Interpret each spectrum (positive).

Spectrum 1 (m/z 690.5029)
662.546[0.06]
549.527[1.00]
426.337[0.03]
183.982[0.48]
Likely inorganic or metal-containing ion. Confidence 0.65. Retention 52.2 min.

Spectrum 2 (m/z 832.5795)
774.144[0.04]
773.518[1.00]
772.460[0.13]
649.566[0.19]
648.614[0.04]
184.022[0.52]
Ion formula probably C46H84NNaO8P+. Much of the strong signal is not assigned to this ion. Retention 52.2 min.

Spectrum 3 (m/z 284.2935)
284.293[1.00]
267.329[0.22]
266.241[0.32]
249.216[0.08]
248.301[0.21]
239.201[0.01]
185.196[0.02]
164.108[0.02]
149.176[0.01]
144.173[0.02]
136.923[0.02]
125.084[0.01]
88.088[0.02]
Ion formula probably C18H38NO+. Retention 52.4 min.

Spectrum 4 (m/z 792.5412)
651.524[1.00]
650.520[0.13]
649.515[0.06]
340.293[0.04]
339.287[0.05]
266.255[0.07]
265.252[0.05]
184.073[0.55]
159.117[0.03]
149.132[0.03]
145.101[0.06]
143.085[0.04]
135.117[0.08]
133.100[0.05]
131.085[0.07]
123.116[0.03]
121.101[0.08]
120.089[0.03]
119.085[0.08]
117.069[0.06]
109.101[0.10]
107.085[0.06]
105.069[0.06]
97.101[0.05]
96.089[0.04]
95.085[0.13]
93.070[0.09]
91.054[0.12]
Neutral losses: C2H8NO4P to 651.524. Low-mass fragments fit 145.101 C11H13+, 135.117 C10H15+, 133.100 C10H13+, 131.085 C10H11+, 121.101 C9H13+, 119.085 C9H11+, 117.069 C9H9+, 109.101 C8H13+, 107.085 C8H11+, 105.069 C8H9+, 97.101 C7H13+, 95.085 C7H11+, 93.070 C7H9+, 91.054 C7H7+. Retention 52.5 min.

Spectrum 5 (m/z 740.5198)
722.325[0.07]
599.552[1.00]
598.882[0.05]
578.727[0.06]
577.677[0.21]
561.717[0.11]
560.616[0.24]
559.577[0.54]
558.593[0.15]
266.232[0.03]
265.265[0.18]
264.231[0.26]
Ion formula probably C41H75NO8P+. Retention 52.6 min.

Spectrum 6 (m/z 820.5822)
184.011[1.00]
Ion formula probably C47H83NO8P+. Retention 52.7 min.

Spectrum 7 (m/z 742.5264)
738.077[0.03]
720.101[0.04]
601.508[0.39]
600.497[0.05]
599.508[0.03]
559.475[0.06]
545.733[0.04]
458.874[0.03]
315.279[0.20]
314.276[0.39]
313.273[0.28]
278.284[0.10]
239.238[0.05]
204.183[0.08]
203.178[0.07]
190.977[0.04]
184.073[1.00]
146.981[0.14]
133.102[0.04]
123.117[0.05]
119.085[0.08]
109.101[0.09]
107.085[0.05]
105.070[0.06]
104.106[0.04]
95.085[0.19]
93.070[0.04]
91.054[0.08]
Ion formula probably C41H75NO8P+. The selected precursor is its M+2 isotope peak. Confidence 0.56. Retention 52.7 min.

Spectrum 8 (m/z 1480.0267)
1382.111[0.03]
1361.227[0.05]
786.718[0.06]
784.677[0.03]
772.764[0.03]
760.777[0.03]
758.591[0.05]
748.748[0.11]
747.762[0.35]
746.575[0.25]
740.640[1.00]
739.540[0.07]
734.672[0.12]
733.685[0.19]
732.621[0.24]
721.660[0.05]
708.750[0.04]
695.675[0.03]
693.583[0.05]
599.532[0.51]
Ion formula probably C82H149N2O16P2+. This ion alone may not settle the call. Much of the strong signal is not assigned to this ion. Retention 52.8 min.

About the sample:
Organism or sample type: Mus musculus
Instrument: LTQ Orbitrap Velos
Extract: MPLEx chloroform/methanol, lipid phase
Treatment: West Nile virus E218A mutant
Method: LC-MS/MS lipidomics, positive mode, C18 150 mm
Strain: C57BL/6J
Time: 6 days
Material: brain cortex
Dataset: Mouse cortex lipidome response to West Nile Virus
Tags: omics, lipidomics, WNV
